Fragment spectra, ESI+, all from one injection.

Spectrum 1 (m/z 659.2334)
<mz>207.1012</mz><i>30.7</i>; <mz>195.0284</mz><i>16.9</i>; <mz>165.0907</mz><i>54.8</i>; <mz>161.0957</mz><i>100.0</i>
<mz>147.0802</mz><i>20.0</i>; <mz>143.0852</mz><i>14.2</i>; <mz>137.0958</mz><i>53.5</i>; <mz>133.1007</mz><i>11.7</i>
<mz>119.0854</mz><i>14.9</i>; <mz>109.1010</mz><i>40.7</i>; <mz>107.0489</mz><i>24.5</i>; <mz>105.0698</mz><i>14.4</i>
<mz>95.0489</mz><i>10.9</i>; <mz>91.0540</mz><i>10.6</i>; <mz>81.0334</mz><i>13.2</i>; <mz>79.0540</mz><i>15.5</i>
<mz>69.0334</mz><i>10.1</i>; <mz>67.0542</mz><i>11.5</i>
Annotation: Ranked ion formulas (unconfirmed): C33H39O14+ (score 0.80, explains 100%). If C33H39O14+: main product ions: 207.1012 C12H15O3+, 195.0284 C9H7O5+, 165.0907 C10H13O2+, 161.0957 C11H13O+, 147.0802 C10H11O+, 143.0852 C11H11+, 137.0958 C9H13O+, 133.1007 C10H13+, 119.0854 C9H11+, 109.1010 C8H13+, 107.0489 C7H7O+, 105.0698 C8H9+, 95.0489 C6H7O+, 91.0540 C7H7+, 81.0334 C5H5O+, 79.0540 C6H7+, 69.0334 C4H5O+, 67.0542 C5H7+. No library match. Energy setting: 27.5.

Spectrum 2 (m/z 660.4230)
<mz>660.4221</mz><i>9.4</i> C34H63NO9P+ (precursor); <mz>184.0729</mz><i>100.0</i> C5H15NO4P+; <mz>124.9995</mz><i>33.5</i> C2H6O4P+; <mz>98.9839</mz><i>4.0</i> H4O4P+
<mz>86.0962</mz><i>47.9</i> C5H12N+; <mz>71.0728</mz><i>3.7</i>; <mz>60.0809</mz><i>9.4</i> C3H10N+
Annotation: A weak lead: PC 26:2;O2, C34H64NO10P, [M+H-H2O]+. Energy setting: 27.5.

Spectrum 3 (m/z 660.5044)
<mz>625.4666</mz><i>52.6</i> C36H65O8+ (H2O + NH3 lost); <mz>483.3674</mz><i>31.1</i> C28H51O6+; <mz>387.2364</mz><i>46.5</i> C20H35O7+; <mz>369.2266</mz><i>27.8</i>
<mz>227.1275</mz><i>44.5</i> C12H19O4+; <mz>189.1118</mz><i>38.1</i> C9H17O4+; <mz>125.0959</mz><i>90.1</i> C8H13O+; <mz>107.0853</mz><i>22.4</i> C8H11+
<mz>97.1011</mz><i>100.0</i> C7H13+; <mz>95.0854</mz><i>27.5</i> C7H11+; <mz>83.0852</mz><i>51.2</i> C6H11+; <mz>81.0698</mz><i>34.8</i> C6H9+
<mz>79.0540</mz><i>38.4</i> C6H7+; <mz>71.0854</mz><i>29.7</i> C5H11+; <mz>69.0698</mz><i>22.7</i> C5H9+; <mz>67.0543</mz><i>41.1</i> C5H7+
<mz>57.0701</mz><i>43.7</i> C4H9+; <mz>55.0545</mz><i>81.6</i> C4H7+
Annotation: Ion formula probably C36H70NO9+. Energy setting: 27.5.

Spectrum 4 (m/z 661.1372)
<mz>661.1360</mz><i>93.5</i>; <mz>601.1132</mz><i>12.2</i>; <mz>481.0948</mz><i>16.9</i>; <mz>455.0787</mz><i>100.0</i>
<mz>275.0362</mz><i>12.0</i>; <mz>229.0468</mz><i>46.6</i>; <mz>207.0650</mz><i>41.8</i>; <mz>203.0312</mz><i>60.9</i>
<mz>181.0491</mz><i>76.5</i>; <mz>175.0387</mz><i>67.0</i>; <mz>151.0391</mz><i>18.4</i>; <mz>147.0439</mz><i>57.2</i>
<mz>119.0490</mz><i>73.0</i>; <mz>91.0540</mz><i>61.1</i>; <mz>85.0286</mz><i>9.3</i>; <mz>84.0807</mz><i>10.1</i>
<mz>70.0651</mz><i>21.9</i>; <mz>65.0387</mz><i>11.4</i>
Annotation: Small ions: 91.0540 C7H7+, 85.0286 C4H5O2+, 84.0807 C5H10N+, 70.0651 C4H8N+, 65.0387 C5H5+. No confident formula. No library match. Energy setting: 27.5.

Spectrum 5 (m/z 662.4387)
<mz>662.4369</mz><i>9.0</i> C34H65NO9P+ (precursor); <mz>184.0730</mz><i>100.0</i> C5H15NO4P+; <mz>124.9996</mz><i>33.0</i> C2H6O4P+; <mz>104.1065</mz><i>3.4</i>
<mz>98.9839</mz><i>3.4</i>; <mz>86.0963</mz><i>43.7</i> C5H12N+; <mz>71.0729</mz><i>5.2</i>; <mz>60.0809</mz><i>9.1</i> C3H10N+
Annotation: Probably PS O-28:2, C34H64NO9P, as [M+H]+. Energy setting: 27.5.

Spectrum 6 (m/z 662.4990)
<mz>609.4467</mz><i>44.4</i>; <mz>349.2378</mz><i>26.0</i> C21H33O4+; <mz>335.2589</mz><i>46.7</i> C21H35O3+; <mz>145.1012</mz><i>25.7</i> C11H13+
<mz>131.0854</mz><i>33.1</i> C10H11+; <mz>119.0853</mz><i>48.6</i> C9H11+; <mz>109.1010</mz><i>31.1</i> C8H13+; <mz>107.0854</mz><i>55.0</i> C8H11+
<mz>105.0698</mz><i>72.4</i> C8H9+; <mz>95.0854</mz><i>46.6</i> C7H11+; <mz>95.0489</mz><i>28.5</i> C6H7O+; <mz>93.0697</mz><i>91.8</i> C7H9+
<mz>91.0542</mz><i>90.3</i> C7H7+; <mz>81.0696</mz><i>81.8</i> C6H9+; <mz>79.0540</mz><i>100.0</i> C6H7+; <mz>69.0698</mz><i>30.4</i> C5H9+
<mz>67.0543</mz><i>85.2</i> C5H7+; <mz>55.0545</mz><i>51.6</i> C4H7+
Annotation: Ion formula probably C39H68NO7+. Energy setting: 27.5.

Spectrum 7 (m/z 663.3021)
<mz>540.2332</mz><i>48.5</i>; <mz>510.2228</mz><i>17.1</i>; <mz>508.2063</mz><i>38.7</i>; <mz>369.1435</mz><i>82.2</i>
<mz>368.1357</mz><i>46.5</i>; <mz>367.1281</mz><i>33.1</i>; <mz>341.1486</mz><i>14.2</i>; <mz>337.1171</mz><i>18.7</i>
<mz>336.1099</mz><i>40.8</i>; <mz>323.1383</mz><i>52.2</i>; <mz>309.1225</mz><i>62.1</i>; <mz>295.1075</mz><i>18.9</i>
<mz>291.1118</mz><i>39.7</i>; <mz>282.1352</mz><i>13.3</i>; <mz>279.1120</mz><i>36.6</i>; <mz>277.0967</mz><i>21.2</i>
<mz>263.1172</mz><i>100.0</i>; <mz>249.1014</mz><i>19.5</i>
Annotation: No confident formula. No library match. Energy setting: 27.5.

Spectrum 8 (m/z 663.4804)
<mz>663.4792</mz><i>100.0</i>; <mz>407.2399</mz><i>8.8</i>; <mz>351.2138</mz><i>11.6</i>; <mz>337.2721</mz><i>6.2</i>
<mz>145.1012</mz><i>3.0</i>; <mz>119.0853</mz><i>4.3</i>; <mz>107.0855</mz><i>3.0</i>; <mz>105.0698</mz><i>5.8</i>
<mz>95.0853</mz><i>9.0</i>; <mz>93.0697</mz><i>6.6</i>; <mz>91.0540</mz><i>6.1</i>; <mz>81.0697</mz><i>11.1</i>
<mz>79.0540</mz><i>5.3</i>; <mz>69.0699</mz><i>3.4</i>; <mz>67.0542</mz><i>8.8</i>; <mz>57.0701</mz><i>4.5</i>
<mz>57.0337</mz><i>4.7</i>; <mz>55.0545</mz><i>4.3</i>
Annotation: Small ions: 145.1012 C11H13+, 119.0853 C9H11+, 107.0855 C8H11+, 105.0698 C8H9+, 95.0853 C7H11+, 93.0697 C7H9+, 91.0540 C7H7+, 81.0697 C6H9+, 79.0540 C6H7+, 69.0699 C5H9+, 67.0542 C5H7+, 57.0701 C4H9+, 57.0337 C3H5O+, 55.0545 C4H7+. Ranked ion formulas (unconfirmed): C37H68NaO8+ (score 0.37, explains 100%). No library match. Energy setting: 27.5.

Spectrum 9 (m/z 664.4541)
<mz>664.4551</mz><i>7.0</i> C34H67NO9P+ (precursor); <mz>184.0730</mz><i>100.0</i> C5H15NO4P+; <mz>124.9996</mz><i>33.2</i> C2H6O4P+; <mz>104.1067</mz><i>3.9</i>
<mz>98.9839</mz><i>3.6</i>; <mz>86.0963</mz><i>50.0</i> C5H12N+; <mz>71.0729</mz><i>4.4</i>; <mz>60.0810</mz><i>9.1</i> C3H10N+
Annotation: Probably PC 26:1;O, C34H66NO9P, as [M+H]+. Energy setting: 27.5.

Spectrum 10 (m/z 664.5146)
<mz>611.4672</mz><i>32.7</i> C39H63O5+ (2 H2O + NH3 lost); <mz>337.2730</mz><i>43.2</i> C21H37O3+; <mz>145.1009</mz><i>21.5</i> C11H13+; <mz>133.1009</mz><i>21.6</i> C10H13+
<mz>131.0852</mz><i>26.8</i> C10H11+; <mz>121.1011</mz><i>22.8</i> C9H13+; <mz>119.0854</mz><i>34.7</i> C9H11+; <mz>109.1011</mz><i>24.6</i> C8H13+
<mz>107.0854</mz><i>48.2</i> C8H11+; <mz>105.0697</mz><i>46.3</i> C8H9+; <mz>95.0853</mz><i>60.7</i> C7H11+; <mz>93.0697</mz><i>56.5</i> C7H9+
<mz>91.0541</mz><i>51.9</i> C7H7+; <mz>81.0698</mz><i>89.9</i> C6H9+; <mz>79.0541</mz><i>75.7</i> C6H7+; <mz>69.0699</mz><i>37.8</i> C5H9+
<mz>67.0543</mz><i>100.0</i> C5H7+; <mz>55.0545</mz><i>38.1</i> C4H7+
Annotation: Ion formula probably C39H70NO7+. Energy setting: 27.5.

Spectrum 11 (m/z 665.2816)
<mz>615.2435</mz><i>22.3</i> C33H35N4O8+ (CH6O2 lost); <mz>510.2221</mz><i>28.7</i> C27H32N3O7+; <mz>508.2068</mz><i>46.6</i> C27H30N3O7+; <mz>370.1519</mz><i>15.4</i> C20H22N2O5+•
<mz>369.1435</mz><i>40.7</i> C20H21N2O5+; <mz>368.1355</mz><i>39.4</i> C20H20N2O5+•; <mz>367.1276</mz><i>23.1</i> C20H19N2O5+; <mz>337.1179</mz><i>16.5</i> C19H17N2O4+
<mz>336.1096</mz><i>47.1</i> C19H16N2O4+•; <mz>323.1382</mz><i>63.6</i> C19H19N2O3+; <mz>309.1226</mz><i>42.7</i> C18H17N2O3+; <mz>295.1071</mz><i>18.1</i> C17H15N2O3+
<mz>291.1119</mz><i>42.7</i> C18H15N2O2+; <mz>279.1122</mz><i>28.6</i> C17H15N2O2+; <mz>277.0965</mz><i>21.6</i> C17H13N2O2+; <mz>263.1172</mz><i>100.0</i> C17H15N2O+
<mz>249.1018</mz><i>18.7</i> C16H13N2O+; <mz>204.0654</mz><i>16.0</i> C11H10NO3+
Annotation: Ion C34H41N4O10+, likely [M+H]+ of C34H40N4O10; structure open. Energy setting: 27.5.

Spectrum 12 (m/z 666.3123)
<mz>263.0906</mz><i>6.2</i> C14H15O5+; <mz>245.0804</mz><i>29.3</i> C14H13O4+; <mz>207.1377</mz><i>9.8</i> C13H19O2+; <mz>199.0750</mz><i>7.9</i> C13H11O2+
<mz>181.0647</mz><i>4.8</i> C13H9O+; <mz>171.0800</mz><i>4.7</i> C12H11O+; <mz>153.0695</mz><i>5.5</i> C12H9+; <mz>149.0960</mz><i>8.2</i> C10H13O+
<mz>143.0854</mz><i>18.8</i> C11H11+; <mz>131.0489</mz><i>31.1</i> C9H7O+; <mz>128.0618</mz><i>5.9</i>; <mz>123.0801</mz><i>5.4</i> C8H11O+
<mz>119.0854</mz><i>3.8</i>; <mz>103.0541</mz><i>7.3</i> C8H7+; <mz>97.0282</mz><i>100.0</i> C5H5O2+; <mz>95.0853</mz><i>17.9</i> C7H11+
<mz>85.0283</mz><i>7.7</i> C4H5O2+; <mz>71.0492</mz><i>4.6</i> C4H7O+
Annotation: Ion formula probably C33H48NO13+. Energy setting: 27.5.
Ranked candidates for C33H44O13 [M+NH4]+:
COC(=O)C1(C)C(C2(C)C=CC(=O)C(C)(C)C2COC2OC(CO)C(O)C(O)C2O)CCC2(C)C(c3ccoc3)OC(=O)C3OC321 0.15
none of these 0.85

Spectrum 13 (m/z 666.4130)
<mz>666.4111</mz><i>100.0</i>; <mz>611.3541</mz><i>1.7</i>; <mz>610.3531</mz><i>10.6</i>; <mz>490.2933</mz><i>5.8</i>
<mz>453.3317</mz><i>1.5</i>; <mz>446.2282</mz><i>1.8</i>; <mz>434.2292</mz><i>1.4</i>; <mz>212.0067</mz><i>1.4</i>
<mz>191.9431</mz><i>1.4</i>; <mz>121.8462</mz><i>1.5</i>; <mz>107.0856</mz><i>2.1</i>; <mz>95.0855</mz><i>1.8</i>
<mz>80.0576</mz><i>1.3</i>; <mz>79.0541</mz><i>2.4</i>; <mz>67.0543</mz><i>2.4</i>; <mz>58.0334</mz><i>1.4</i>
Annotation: Small ions: 107.0856 C8H11+, 95.0855 C7H11+, 79.0541 C6H7+, 67.0543 C5H7+. No confident formula. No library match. Energy setting: 27.5.

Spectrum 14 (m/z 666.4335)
<mz>666.4322</mz><i>9.1</i> C33H65NO10P+ (precursor); <mz>184.0729</mz><i>100.0</i> C5H15NO4P+; <mz>124.9996</mz><i>29.5</i> C2H6O4P+; <mz>98.9839</mz><i>3.7</i>
<mz>86.0962</mz><i>42.1</i> C5H12N+; <mz>71.0729</mz><i>4.1</i>; <mz>60.0809</mz><i>8.6</i> C3H10N+
Annotation: A weak lead: PC 25:1;O2, C33H64NO10P, [M+H]+. Energy setting: 27.5.

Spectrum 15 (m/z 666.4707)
<mz>666.4683</mz><i>7.7</i> C34H69NO9P+ (precursor); <mz>184.0732</mz><i>100.0</i> C5H15NO4P+; <mz>124.9997</mz><i>38.2</i> C2H6O4P+; <mz>104.1068</mz><i>3.5</i>
<mz>98.9839</mz><i>4.7</i> H4O4P+; <mz>86.0963</mz><i>53.1</i> C5H12N+; <mz>71.0730</mz><i>4.1</i>; <mz>60.0810</mz><i>10.6</i> C3H10N+
Annotation: A weak lead: PC 26:0;O, C34H68NO9P, [M+H]+. Energy setting: 27.5.

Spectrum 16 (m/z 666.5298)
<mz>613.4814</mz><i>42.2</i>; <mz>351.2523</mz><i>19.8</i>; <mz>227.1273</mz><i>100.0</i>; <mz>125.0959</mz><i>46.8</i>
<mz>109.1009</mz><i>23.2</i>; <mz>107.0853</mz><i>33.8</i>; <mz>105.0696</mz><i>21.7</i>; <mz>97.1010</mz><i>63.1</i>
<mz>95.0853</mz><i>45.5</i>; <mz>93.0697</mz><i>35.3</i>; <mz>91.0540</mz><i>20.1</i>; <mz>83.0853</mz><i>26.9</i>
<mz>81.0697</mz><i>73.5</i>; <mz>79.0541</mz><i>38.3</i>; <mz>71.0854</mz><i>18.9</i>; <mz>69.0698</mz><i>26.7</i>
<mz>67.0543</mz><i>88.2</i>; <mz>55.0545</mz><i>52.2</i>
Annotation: Ranked ion formulas (unconfirmed): C39H72NO7+ (score 0.88, explains 100%). If C39H72NO7+: fragment formulas: 613.4814 C39H65O5+, 351.2523 C21H35O4+, 227.1273 C12H19O4+, 125.0959 C8H13O+, 109.1009 C8H13+, 107.0853 C8H11+, 105.0696 C8H9+, 97.1010 C7H13+, 95.0853 C7H11+, 93.0697 C7H9+, 91.0540 C7H7+, 83.0853 C6H11+, 81.0697 C6H9+, 79.0541 C6H7+, 71.0854 C5H11+, 69.0698 C5H9+, 67.0543 C5H7+, 55.0545 C4H7+. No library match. Energy setting: 27.5.

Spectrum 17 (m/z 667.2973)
<mz>510.2227</mz><i>100.0</i> C27H32N3O7+; <mz>370.1509</mz><i>17.8</i> C20H22N2O5+•; <mz>369.1440</mz><i>71.4</i> C20H21N2O5+; <mz>338.1256</mz><i>16.7</i> C19H18N2O4+•
<mz>337.1175</mz><i>36.6</i> C19H17N2O4+; <mz>311.1385</mz><i>8.3</i> C18H19N2O3+; <mz>310.1302</mz><i>18.3</i> C18H18N2O3+•; <mz>309.1230</mz><i>64.9</i> C18H17N2O3+
<mz>297.1230</mz><i>17.7</i> C17H17N2O3+; <mz>291.1120</mz><i>7.8</i> C18H15N2O2+; <mz>279.1124</mz><i>24.7</i> C17H15N2O2+; <mz>265.1334</mz><i>22.5</i> C17H17N2O+
<mz>265.0976</mz><i>10.8</i> C16H13N2O2+; <mz>263.1174</mz><i>29.2</i> C17H15N2O+; <mz>251.1173</mz><i>8.3</i> C16H15N2O+; <mz>249.1019</mz><i>7.2</i> C16H13N2O+
<mz>164.0704</mz><i>16.3</i> C9H10NO2+; <mz>136.0756</mz><i>13.6</i> C8H10NO+
Annotation: Ion C34H43N4O10+, likely [M+H]+ of C34H42N4O10; structure open. Energy setting: 27.5.

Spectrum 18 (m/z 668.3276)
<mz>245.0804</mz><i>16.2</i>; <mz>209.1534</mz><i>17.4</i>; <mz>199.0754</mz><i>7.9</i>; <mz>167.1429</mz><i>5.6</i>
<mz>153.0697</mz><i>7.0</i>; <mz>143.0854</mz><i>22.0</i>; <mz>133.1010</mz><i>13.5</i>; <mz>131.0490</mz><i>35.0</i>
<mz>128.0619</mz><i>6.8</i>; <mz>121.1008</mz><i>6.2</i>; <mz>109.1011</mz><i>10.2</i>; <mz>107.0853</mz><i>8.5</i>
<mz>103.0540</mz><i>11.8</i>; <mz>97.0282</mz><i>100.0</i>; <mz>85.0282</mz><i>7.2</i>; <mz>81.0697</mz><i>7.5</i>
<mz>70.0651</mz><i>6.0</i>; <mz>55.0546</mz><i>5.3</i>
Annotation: Ranked ion formulas (unconfirmed): C33H50NO13+ (score 0.61, explains 100%). If C33H50NO13+: fragment formulas: 245.0804 C14H13O4+, 209.1534 C13H21O2+, 199.0754 C13H11O2+, 167.1429 C11H19O+, 153.0697 C12H9+, 143.0854 C11H11+, 133.1010 C10H13+, 131.0490 C9H7O+, 121.1008 C9H13+, 109.1011 C8H13+, 107.0853 C8H11+, 103.0540 C8H7+, 97.0282 C5H5O2+, 85.0282 C4H5O2+, 81.0697 C6H9+, 55.0546 C4H7+. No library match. Energy setting: 27.5.

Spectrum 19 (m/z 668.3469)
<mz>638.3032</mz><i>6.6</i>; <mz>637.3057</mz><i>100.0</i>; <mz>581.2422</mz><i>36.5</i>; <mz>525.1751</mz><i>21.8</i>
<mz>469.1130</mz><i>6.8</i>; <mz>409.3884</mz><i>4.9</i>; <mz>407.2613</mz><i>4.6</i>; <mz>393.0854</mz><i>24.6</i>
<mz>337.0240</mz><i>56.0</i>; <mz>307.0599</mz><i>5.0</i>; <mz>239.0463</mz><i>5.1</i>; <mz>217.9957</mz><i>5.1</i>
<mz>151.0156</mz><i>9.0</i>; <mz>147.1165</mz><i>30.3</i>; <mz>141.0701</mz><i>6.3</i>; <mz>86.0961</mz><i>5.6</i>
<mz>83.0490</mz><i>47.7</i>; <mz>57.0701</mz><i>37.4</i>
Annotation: Losses from the precursor: CH5N to 637.3057. Small ions: 147.1165 C11H15+, 141.0701 C11H9+, 86.0961 C5H12N+, 83.0490 C5H7O+, 57.0701 C4H9+. No confident formula. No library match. Energy setting: 27.5.

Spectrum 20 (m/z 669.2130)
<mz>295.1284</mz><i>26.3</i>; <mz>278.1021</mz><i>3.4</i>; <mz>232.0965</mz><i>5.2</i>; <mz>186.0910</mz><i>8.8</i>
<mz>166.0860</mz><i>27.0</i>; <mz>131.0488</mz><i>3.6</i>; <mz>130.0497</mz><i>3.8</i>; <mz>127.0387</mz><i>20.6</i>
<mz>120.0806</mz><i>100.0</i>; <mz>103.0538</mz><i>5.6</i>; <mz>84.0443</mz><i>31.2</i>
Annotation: Small ions: 127.0387 C6H7O3+, 120.0806 C8H10N+, 103.0538 C8H7+, 84.0443 C4H6NO+. Ranked ion formulas (unconfirmed): C29H37N2O16+ (score 0.38, explains 97%). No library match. Energy setting: 27.5.

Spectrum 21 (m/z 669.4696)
<mz>669.4687</mz><i>100.0</i> C39H66NaO7+ (precursor); <mz>389.2314</mz><i>3.1</i> C23H33O5+; <mz>333.2024</mz><i>7.9</i> C18H30NaO4+; <mz>119.0850</mz><i>1.1</i> C9H11+
<mz>109.1012</mz><i>2.7</i> C8H13+; <mz>107.0850</mz><i>1.1</i> C8H11+; <mz>105.0698</mz><i>2.1</i> C8H9+; <mz>97.1013</mz><i>1.0</i> C7H13+
<mz>95.0854</mz><i>5.7</i> C7H11+; <mz>93.0697</mz><i>4.3</i> C7H9+; <mz>91.0540</mz><i>2.8</i> C7H7+; <mz>83.0853</mz><i>1.4</i> C6H11+
<mz>81.0698</mz><i>7.0</i> C6H9+; <mz>79.0541</mz><i>4.3</i> C6H7+; <mz>71.0855</mz><i>1.0</i> C5H11+; <mz>69.0699</mz><i>2.7</i> C5H9+
<mz>67.0543</mz><i>7.3</i> C5H7+; <mz>55.0545</mz><i>2.9</i> C4H7+
Annotation: Ion formula probably C39H66NaO7+. Energy setting: 27.5.

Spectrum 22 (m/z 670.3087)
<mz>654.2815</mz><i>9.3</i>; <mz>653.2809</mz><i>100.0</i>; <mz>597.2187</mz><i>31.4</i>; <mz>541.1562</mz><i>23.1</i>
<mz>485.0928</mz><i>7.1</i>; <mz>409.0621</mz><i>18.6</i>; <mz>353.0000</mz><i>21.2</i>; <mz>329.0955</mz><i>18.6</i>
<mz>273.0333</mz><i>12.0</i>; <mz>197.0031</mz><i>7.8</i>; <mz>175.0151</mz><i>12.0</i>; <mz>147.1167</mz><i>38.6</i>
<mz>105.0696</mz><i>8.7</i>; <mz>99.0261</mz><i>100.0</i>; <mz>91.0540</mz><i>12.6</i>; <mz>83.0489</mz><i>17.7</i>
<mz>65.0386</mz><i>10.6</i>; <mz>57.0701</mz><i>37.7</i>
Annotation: Losses from the precursor: NH3 to 653.2809. Small ions: 147.1167 C11H15+, 105.0696 C8H9+, 91.0540 C7H7+, 83.0489 C5H7O+, 65.0386 C5H5+, 57.0701 C4H9+. No confident formula. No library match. Energy setting: 27.5.

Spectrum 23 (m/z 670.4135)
<mz>441.3057</mz><i>10.8</i>; <mz>413.3116</mz><i>3.1</i>; <mz>343.1967</mz><i>4.7</i>; <mz>328.2224</mz><i>25.5</i> C16H30N3O4+
<mz>230.1131</mz><i>54.1</i> C9H16N3O4+; <mz>215.1388</mz><i>38.7</i> C10H19N2O3+; <mz>213.0869</mz><i>7.8</i> C9H13N2O4+; <mz>187.1438</mz><i>98.0</i> C9H19N2O2+
<mz>143.1179</mz><i>7.8</i> C7H15N2O+; <mz>142.1228</mz><i>8.1</i> C8H16NO+; <mz>133.0605</mz><i>7.0</i> C4H9N2O3+; <mz>101.0708</mz><i>21.0</i> C4H9N2O+
<mz>86.0963</mz><i>69.6</i> C5H12N+; <mz>84.0443</mz><i>3.1</i>; <mz>74.0599</mz><i>16.6</i> C3H8NO+; <mz>70.0651</mz><i>100.0</i> C4H8N+
<mz>58.0653</mz><i>3.1</i>; <mz>56.0497</mz><i>4.1</i> C3H6N+
Annotation: Ion formula probably C31H56N7O9+. Energy setting: 27.5.

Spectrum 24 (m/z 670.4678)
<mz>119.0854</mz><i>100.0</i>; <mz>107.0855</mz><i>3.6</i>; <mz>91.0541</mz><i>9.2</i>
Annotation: Ranked ion formulas (unconfirmed): C40H64NO7+ (score 0.85, explains 89%). If right, neutral C40H63NO7, [M+H]+. If C40H64NO7+: fragment formulas: 119.0854 C9H11+, 91.0541 C7H7+. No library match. Energy setting: 27.5.

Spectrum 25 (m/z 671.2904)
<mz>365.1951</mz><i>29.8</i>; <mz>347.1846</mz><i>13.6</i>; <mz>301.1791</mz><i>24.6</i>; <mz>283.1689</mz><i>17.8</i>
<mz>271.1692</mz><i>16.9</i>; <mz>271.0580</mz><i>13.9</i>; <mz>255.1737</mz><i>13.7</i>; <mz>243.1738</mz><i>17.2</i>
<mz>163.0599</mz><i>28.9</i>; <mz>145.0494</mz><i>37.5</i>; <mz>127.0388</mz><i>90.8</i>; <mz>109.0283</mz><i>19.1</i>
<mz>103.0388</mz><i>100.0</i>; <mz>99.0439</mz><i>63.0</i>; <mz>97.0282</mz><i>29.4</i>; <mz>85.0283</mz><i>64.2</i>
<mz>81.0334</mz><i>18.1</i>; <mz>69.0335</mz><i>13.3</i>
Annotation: Losses from the precursor: C12H20O10 to 347.1846. Small ions: 163.0599 C6H11O5+, 145.0494 C6H9O4+, 127.0388 C6H7O3+, 109.0283 C6H5O2+, 103.0388 C4H7O3+, 99.0439 C5H7O2+, 97.0282 C5H5O2+, 85.0283 C4H5O2+, 81.0334 C5H5O+, 69.0335 C4H5O+. No confident formula. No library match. Energy setting: 27.5.

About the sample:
Organism listed for the study: Glycine max
MS platform: Q Exactive
Dataset: Reference metabolome of Glycine max, several tissues, redundant spectra removed
